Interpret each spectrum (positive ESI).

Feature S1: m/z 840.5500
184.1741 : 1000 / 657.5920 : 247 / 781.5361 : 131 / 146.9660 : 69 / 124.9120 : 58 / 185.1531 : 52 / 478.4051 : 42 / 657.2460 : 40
Best ion formula, uncertain: C47H80NNaO8P+. Another ion of the same compound would help confirm this. Some main peaks are unassigned, so the spectrum may be mixed. Elutes at 23.1 min.

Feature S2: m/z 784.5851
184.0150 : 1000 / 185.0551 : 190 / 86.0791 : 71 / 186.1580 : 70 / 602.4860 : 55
Probably PC 36:3, C44H82NO8P, as [M+H]+. Elutes at 22.8 min.
Assigned peaks: 184.0150 C7H7NO3P+

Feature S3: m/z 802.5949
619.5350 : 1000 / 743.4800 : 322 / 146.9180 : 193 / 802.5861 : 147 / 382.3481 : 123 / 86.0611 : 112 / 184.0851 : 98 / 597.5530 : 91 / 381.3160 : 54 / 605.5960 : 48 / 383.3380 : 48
Best ion formula, uncertain: C44H85NO9P+. Another ion of the same compound would help confirm this. Elutes at 22.8 min.

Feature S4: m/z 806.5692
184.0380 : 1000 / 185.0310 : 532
C46H81NO8P+; most likely C46H80NO8P as [M+H]+. No structure assigned. Elutes at 22.9 min.
Assigned peaks: 184.0380 C11H6NO2+; 185.0310 C7H7NO5+•

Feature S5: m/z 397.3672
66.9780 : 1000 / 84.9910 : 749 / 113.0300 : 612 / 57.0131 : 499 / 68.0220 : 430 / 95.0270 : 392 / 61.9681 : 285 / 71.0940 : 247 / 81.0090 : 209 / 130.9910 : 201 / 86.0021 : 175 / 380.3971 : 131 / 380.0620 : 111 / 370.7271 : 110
The ion is C25H49O3+. A better scan would help confirm this. Some main peaks are unassigned, so the spectrum may be mixed. Elutes at 22.9 min.

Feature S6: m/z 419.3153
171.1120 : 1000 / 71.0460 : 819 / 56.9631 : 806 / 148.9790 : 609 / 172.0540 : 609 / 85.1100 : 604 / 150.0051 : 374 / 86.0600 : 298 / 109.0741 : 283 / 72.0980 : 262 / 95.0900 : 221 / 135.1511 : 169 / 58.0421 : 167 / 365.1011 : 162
No formula scored well. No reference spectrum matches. Elutes at 22.9 min.

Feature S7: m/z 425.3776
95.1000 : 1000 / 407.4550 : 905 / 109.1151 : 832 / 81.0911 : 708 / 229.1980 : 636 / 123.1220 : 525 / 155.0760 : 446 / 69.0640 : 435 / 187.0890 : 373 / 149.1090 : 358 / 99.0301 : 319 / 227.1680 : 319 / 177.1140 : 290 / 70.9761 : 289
No formula scored well. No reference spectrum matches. Elutes at 23.1 min.

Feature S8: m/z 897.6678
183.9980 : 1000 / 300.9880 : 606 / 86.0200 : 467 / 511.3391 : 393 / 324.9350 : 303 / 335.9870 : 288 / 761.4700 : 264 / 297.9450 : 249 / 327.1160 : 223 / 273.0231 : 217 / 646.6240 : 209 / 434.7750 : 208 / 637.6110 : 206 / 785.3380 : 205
Best ion formula, uncertain: C48H95N2NaO9P+. Another ion of the same compound would help confirm this. Elutes at 23.1 min.

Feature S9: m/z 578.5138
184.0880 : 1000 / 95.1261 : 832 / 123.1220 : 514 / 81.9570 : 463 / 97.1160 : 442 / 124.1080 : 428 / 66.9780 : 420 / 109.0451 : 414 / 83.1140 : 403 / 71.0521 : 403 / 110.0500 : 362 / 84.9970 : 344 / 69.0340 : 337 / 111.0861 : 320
No formula scored well. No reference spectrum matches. Elutes at 23.0 min.

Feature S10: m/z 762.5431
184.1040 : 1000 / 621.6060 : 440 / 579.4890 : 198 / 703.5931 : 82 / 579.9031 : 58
Best ion formula, uncertain: C44H77NO7P+. Another ion of the same compound would help confirm this. Some main peaks are unassigned, so the spectrum may be mixed. Elutes at 22.8 min.

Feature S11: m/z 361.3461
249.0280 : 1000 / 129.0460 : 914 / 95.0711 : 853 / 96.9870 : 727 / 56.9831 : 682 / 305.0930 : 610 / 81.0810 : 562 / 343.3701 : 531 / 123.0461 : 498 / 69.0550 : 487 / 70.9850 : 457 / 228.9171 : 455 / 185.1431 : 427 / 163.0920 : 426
No formula scored well. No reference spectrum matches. Elutes at 22.9 min.

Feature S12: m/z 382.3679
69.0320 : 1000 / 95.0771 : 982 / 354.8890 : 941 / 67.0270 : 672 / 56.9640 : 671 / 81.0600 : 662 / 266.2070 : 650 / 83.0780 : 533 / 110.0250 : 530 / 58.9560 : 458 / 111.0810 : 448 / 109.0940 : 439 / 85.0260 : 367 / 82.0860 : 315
No formula scored well. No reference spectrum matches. Elutes at 22.8 min.

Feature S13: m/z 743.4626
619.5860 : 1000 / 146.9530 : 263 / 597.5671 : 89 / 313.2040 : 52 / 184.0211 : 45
The ion is C41H69NaO8P+. Another ion of the same compound would help confirm this. Some main peaks are unassigned, so the spectrum may be mixed. Elutes at 23.1 min.

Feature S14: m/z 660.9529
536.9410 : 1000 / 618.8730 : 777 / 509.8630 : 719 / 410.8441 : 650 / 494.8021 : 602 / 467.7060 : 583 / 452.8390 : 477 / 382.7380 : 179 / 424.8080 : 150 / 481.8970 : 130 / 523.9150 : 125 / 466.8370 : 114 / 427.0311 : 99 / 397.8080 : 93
Likely inorganic or metal-containing ion. Elutes at 23.0 min.

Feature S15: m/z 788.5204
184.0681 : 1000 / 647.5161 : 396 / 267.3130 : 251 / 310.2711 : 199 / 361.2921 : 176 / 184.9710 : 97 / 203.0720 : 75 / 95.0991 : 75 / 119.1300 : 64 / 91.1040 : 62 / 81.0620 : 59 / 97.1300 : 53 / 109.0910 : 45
Best ion formula, uncertain: C45H75NO8P+. A better scan would help confirm this. Some main peaks are unassigned, so the spectrum may be mixed. Elutes at 23.1 min.

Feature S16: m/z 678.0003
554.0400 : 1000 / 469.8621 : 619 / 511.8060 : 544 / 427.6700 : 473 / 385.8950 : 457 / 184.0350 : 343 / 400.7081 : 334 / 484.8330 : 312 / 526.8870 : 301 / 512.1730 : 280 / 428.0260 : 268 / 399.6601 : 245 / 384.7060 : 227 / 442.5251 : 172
Likely inorganic or metal-containing ion. Elutes at 23.0 min.

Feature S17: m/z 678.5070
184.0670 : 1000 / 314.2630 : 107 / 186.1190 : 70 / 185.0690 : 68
Best ion formula, uncertain: C36H73NO8P+. A better scan would help confirm this. Some main peaks are unassigned, so the spectrum may be mixed. Elutes at 22.8 min.

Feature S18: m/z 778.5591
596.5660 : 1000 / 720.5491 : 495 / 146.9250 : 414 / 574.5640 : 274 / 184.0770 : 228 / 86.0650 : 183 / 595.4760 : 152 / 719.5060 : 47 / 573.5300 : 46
Probably PS 35:0, C41H80NO10P, as [M+H]+. Elutes at 23.1 min.
Assigned peaks: 720.5491 C39H79NO8P+ loss of C2H2O2

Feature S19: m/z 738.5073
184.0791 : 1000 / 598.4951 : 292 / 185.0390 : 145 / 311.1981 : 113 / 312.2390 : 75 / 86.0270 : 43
The ion is C41H73NO8P+. A better scan would help confirm this. Some main peaks are unassigned, so the spectrum may be mixed. Elutes at 23.1 min.

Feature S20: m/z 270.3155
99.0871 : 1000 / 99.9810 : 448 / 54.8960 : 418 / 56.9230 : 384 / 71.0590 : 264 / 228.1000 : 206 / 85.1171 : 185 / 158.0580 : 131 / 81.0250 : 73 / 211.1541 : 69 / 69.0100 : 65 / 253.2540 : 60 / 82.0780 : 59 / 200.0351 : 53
Best ion formula, uncertain: C18H40N+. Some main peaks are unassigned, so the spectrum may be mixed. Elutes at 22.9 min.

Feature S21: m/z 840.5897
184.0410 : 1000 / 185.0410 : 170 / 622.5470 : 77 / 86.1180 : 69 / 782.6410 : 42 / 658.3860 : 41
Best ion formula, uncertain: C50H83NO7P+. Elutes at 22.8 min.

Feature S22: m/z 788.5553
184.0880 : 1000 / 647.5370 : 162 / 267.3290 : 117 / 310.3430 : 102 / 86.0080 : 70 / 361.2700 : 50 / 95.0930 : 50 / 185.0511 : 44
A weak lead: PC O-38:7;O, C46H80NO8P, [M+H-H2O]+. A better scan would help confirm this. Elutes at 23.1 min.
Assigned peaks: 647.5370 C44H71O3+

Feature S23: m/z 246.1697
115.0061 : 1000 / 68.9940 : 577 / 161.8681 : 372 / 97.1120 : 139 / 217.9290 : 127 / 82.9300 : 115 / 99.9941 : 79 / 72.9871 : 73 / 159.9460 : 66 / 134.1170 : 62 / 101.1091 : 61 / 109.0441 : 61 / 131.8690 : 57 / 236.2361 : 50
Best ion formula, uncertain: C12H24NO4+. A better scan would help confirm this. Some main peaks are unassigned, so the spectrum may be mixed. Elutes at 22.9 min.

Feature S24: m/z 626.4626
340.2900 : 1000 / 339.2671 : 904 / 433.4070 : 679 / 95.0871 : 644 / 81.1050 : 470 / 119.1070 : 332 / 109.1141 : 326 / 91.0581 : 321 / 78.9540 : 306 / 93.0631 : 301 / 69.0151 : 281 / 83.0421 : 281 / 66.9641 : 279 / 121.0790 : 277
Best ion formula, uncertain: C35H64NO8+. Elutes at 22.8 min.

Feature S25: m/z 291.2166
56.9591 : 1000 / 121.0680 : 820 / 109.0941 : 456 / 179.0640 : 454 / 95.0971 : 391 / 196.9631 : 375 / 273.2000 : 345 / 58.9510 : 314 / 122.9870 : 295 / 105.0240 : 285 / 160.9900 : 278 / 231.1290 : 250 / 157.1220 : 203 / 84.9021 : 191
No formula scored well. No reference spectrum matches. Elutes at 22.9 min.

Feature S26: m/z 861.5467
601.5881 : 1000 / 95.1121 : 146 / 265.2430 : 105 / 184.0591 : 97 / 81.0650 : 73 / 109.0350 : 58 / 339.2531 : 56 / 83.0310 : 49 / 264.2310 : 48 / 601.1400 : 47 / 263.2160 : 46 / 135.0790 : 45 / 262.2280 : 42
C45H82O13P+; most likely C45H81O13P as [M+H]+. No structure assigned. A better scan would help confirm this. Elutes at 23.0 min.
Assigned peaks: 339.2531 C20H35O4+; 601.5881 C41H77O2+

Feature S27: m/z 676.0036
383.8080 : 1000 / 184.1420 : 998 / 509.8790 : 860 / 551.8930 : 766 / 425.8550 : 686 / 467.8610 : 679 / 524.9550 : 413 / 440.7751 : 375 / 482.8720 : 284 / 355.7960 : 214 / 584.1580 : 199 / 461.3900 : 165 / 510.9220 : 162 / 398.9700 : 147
Likely inorganic or metal-containing ion. Elutes at 22.8 min.

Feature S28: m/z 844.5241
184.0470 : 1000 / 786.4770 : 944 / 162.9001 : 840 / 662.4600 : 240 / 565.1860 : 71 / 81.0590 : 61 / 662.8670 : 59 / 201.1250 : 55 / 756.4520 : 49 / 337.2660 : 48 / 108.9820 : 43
Best ion formula, uncertain: C46H80KNO8P+. Another ion of the same compound would help confirm this. Some main peaks are unassigned, so the spectrum may be mixed. Elutes at 22.9 min.

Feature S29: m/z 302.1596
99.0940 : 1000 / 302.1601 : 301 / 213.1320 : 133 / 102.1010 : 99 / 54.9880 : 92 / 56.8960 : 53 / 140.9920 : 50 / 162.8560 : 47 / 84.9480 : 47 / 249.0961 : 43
The ion is C14H24NO6+. A better scan would help confirm this. Some main peaks are unassigned, so the spectrum may be mixed. Elutes at 23.0 min.

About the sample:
Species: Homo sapiens
MS platform: Orbitrap Eclipse
Material: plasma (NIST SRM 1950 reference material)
Method: MS/MS in quadrupole linear ion trap
Title: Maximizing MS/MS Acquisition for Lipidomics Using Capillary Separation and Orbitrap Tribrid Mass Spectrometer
Keywords: lipidomics, nanoLC, tribrid instrument
